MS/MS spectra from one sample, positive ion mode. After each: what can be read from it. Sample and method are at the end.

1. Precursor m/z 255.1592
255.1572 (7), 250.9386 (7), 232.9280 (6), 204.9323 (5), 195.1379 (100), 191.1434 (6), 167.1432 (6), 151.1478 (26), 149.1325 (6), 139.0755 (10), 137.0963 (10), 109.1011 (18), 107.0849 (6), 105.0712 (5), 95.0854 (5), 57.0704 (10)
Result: Likely formula C14H22O4 ([M+H]+, ion C14H23O4+). Confidence 0.89. RT 4.8 min.

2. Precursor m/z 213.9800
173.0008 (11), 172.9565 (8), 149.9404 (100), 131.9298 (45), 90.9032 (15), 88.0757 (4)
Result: Reads as inorganic or metal-containing ion. Confidence 0.80. RT 5.0 min.

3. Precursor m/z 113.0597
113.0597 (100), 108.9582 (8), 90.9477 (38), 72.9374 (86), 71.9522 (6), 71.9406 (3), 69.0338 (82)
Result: Composition C6H9O2+; not identified further. RT 4.9 min.

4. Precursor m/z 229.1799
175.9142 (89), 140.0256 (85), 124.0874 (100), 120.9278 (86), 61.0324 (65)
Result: Ion formula probably C13H25O3+. RT 5.1 min.

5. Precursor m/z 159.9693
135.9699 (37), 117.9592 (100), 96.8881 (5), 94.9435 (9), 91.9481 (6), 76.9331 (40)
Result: Reads as inorganic or metal-containing ion. Confidence 0.80. RT 5.1 min.

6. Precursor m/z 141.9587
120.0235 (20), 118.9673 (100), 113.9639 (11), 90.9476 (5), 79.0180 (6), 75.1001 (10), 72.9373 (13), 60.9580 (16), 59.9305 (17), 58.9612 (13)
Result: Reads as inorganic or metal-containing ion. Confidence 0.80. RT 5.0 min.

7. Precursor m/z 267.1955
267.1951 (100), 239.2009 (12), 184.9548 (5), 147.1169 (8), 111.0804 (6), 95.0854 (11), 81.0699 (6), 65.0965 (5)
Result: Ion formula probably C16H27O3+. Confidence 0.90. RT 5.0 min.
Ranked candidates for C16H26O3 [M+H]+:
CC(=O)OCC(C)C1CCC2(C)C(=O)CCCC12C: 0.17
[3-(hydroxymethyl)-1-adamantyl] 2-methylbutanoate, CCC(C)C(=O)OC12CC3CC(CC(CO)(C3)C1)C2: 0.08
CC1OC2(CO)CCCC2(C)C12C=CC(C)(O)CC2: 0.06
none of these: 0.69

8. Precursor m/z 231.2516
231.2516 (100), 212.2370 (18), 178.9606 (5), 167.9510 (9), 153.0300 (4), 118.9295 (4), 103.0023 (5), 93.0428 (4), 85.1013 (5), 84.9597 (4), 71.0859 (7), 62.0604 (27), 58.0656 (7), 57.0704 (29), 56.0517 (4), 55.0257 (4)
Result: Not annotated. RT 5.0 min.

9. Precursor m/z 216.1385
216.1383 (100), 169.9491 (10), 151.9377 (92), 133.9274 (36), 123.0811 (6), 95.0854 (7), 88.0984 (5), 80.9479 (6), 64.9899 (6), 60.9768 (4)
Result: Reads as inorganic or metal-containing ion. Confidence 0.80. RT 5.2 min.

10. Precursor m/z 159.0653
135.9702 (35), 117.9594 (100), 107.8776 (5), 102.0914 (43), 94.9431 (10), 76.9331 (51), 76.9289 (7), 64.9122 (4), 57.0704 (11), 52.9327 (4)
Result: Reads as inorganic or metal-containing ion. Confidence 0.80. RT 4.8 min.

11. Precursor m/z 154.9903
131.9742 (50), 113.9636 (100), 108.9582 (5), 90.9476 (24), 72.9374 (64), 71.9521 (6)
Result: Reads as inorganic or metal-containing ion. Confidence 0.80. RT 4.8 min.

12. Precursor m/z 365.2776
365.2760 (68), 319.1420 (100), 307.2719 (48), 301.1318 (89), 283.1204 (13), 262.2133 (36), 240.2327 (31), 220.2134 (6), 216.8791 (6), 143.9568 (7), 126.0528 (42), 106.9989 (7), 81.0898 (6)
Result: Ion formula probably C19H38N2NaO3+. RT 4.9 min.

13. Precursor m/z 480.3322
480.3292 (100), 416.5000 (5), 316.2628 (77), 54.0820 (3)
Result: Ion formula probably C27H46NO6+. Confidence 0.83. RT 4.7 min.

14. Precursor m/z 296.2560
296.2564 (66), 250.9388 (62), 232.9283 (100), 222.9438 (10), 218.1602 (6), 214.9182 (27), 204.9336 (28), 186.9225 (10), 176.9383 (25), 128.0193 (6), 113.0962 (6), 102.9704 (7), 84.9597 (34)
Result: Reads as inorganic or metal-containing ion. Confidence 0.80. RT 5.0 min.

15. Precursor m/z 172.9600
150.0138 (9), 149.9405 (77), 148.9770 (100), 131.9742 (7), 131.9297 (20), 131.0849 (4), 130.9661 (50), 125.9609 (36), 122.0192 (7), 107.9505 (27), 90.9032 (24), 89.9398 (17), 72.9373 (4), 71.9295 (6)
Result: Reads as inorganic or metal-containing ion. Confidence 0.80. RT 4.8 min.

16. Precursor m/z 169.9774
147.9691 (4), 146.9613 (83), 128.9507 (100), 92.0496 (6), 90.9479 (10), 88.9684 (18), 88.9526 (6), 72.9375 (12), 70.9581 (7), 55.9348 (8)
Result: Reads as inorganic or metal-containing ion. Confidence 0.80. RT 4.9 min.

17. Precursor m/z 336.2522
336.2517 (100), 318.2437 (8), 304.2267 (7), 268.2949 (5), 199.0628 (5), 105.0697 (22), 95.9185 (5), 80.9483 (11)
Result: Ion formula probably C20H34NO3+. This scan alone may not settle the call. Confidence 0.85. RT 5.0 min.

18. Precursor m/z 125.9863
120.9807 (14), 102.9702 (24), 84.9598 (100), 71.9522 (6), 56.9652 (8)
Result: Reads as calcium adduct ion (CaC3H4NO2+). Confidence 0.65. RT 4.8 min.

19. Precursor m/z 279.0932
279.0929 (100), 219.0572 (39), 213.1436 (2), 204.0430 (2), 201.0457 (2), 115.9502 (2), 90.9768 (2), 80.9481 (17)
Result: Ion formula probably C18H16OP+. RT 4.7 min.

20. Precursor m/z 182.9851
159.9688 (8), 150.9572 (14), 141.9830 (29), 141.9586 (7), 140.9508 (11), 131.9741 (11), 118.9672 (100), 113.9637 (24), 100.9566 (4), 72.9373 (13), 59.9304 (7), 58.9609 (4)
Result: Reads as inorganic or metal-containing ion. Confidence 0.80. RT 5.2 min.

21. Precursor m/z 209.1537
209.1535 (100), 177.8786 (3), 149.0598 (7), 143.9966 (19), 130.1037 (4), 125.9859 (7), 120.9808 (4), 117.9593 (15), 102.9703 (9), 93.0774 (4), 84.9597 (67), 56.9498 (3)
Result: Ion formula probably C13H21O2+. This scan alone may not settle the call. Much of the strong signal is not assigned to this ion. RT 5.1 min.

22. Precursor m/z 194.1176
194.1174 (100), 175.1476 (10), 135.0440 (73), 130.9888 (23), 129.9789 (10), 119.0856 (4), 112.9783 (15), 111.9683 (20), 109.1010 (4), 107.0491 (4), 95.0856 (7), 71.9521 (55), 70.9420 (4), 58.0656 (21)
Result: Likely formula C11H16NO2 ([M]+, ion C11H16NO2+). RT 4.7 min.

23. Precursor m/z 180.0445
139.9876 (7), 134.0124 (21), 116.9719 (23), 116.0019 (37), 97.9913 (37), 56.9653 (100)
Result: Reads as calcium adduct ion (CaC6H10N3O+). Confidence 0.94. RT 4.8 min.

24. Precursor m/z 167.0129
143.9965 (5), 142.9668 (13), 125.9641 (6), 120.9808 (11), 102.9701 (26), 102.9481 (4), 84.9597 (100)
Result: Reads as inorganic or metal-containing ion. Confidence 0.80. RT 5.2 min.

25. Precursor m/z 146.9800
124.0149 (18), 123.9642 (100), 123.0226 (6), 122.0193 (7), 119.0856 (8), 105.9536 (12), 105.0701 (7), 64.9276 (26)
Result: Reads as inorganic or metal-containing ion. This scan alone may not settle the call. Confidence 0.78. RT 4.7 min.

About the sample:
MS platform: Q Exactive
Study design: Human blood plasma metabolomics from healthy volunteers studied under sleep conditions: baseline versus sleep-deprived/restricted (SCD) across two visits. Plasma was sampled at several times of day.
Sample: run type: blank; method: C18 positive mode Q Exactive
Dataset: ONR Primary - Human-Plasma
Repository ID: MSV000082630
